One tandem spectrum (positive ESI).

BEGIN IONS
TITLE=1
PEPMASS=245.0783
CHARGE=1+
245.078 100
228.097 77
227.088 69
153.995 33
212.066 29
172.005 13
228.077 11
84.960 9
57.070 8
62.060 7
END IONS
Ion formula C12H14NaO4+; adduct and structure open. Another ion of the same compound would help confirm this. Eluted at 3.5 min.

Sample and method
Source given for the study: environmental samples
Acquired on: Q Exactive
Study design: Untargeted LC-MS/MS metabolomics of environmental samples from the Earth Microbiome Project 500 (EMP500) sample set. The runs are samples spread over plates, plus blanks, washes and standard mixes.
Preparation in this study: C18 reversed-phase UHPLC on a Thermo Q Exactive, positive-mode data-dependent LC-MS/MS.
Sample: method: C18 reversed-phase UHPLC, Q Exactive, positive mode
Title: EMP 500 Metabolomics
Repository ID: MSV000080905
